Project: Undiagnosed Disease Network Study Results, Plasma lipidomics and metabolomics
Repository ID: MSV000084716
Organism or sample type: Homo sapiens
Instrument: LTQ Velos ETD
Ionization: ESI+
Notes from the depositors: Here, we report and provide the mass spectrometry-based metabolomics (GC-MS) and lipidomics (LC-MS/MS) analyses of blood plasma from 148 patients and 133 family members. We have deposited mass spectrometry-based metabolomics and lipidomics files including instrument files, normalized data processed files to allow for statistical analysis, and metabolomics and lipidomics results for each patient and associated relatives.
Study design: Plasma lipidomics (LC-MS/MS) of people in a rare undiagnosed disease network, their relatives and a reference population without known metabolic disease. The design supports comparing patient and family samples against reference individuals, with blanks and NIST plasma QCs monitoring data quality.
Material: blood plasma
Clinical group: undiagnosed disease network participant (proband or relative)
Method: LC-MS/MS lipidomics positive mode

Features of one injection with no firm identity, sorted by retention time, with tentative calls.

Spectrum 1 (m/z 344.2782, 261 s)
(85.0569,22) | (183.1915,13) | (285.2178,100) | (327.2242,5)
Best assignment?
Best ion formula, uncertain: C19H38NO4+. A better scan would help confirm this. Some main peaks are unassigned, so the spectrum may be mixed.

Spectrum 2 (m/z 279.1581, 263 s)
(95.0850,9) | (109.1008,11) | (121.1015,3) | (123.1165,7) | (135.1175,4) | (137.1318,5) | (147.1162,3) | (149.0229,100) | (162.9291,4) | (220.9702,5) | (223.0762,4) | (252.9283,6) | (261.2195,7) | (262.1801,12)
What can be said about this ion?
Likely formula C16H22O4 ([M+H]+, ion C16H23O4+). Likely class: Benzene and substituted derivatives. Estimated probability 0.94.
Possible structures for C16H22O4 [M+H]+ (probability): Dibutyl phthalate, CCCCOC(=O)c1ccccc1C(=O)OCCCC (0.30) | Diisobutyl phthalate, CC(C)COC(=O)c1ccccc1C(=O)OCC(C)C (0.07) | MEHP, CCCCC(CC)COC(=O)c1ccccc1C(=O)O (0.05) | not listed (0.58)
Peak assignments: 95.0850 = C7H11+ | 109.1008 = C8H13+ | 123.1165 = C9H15+ | 137.1318 = C10H17+ | 149.0229 = C8H5O3+

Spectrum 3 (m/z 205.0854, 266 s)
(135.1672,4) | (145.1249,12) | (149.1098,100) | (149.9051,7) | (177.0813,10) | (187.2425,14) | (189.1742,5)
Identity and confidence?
Best ion formula, uncertain: C12H13O3+. A better scan would help confirm this. Some main peaks are unassigned, so the spectrum may be mixed.

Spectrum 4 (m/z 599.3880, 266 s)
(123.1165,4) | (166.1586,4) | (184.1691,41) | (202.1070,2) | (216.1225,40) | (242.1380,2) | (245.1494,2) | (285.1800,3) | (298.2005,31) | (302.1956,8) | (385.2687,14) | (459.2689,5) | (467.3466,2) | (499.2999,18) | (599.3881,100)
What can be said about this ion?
By mass alone: 166.1586 C11H20N+, 123.1165 C9H15+. Candidate ion formulas, none certain: C31H55N2O9+ (score 0.18, explains 100%).

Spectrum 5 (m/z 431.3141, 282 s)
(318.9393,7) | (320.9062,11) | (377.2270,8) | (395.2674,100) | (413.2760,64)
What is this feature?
Ion formula C27H43O4+; adduct and structure open. A better scan would help confirm this. Some main peaks are unassigned, so the spectrum may be mixed.

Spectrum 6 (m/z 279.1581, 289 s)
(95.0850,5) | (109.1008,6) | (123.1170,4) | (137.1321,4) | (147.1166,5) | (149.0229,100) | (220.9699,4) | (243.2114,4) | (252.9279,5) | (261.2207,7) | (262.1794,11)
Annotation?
Likely formula C16H22O4 ([M+H]+, ion C16H23O4+). Likely class: Benzene and substituted derivatives. Estimated probability 0.95.
Possible structures for C16H22O4 [M+H]+ (probability): Dibutyl phthalate, CCCCOC(=O)c1ccccc1C(=O)OCCCC (0.30) | Diisobutyl phthalate, CC(C)COC(=O)c1ccccc1C(=O)OCC(C)C (0.07) | MEHP, CCCCC(CC)COC(=O)c1ccccc1C(=O)O (0.05) | not listed (0.58)
Peak assignments: 95.0850 = C7H11+ | 109.1008 = C8H13+ | 147.1166 = C11H15+ | 149.0229 = C8H5O3+

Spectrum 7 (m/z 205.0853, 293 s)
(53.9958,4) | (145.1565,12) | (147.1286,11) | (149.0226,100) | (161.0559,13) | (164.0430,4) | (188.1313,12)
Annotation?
Likely formula C12H12O3 ([M+H]+, ion C12H13O3+). Estimated probability 0.70.
Peak assignments: 149.0226 = C8H5O3+

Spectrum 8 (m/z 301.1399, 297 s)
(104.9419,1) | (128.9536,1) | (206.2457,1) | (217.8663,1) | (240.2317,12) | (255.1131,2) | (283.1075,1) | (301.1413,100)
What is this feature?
Ion formula C16H22NaO4+; adduct and structure open. Another ion of the same compound would help confirm this.
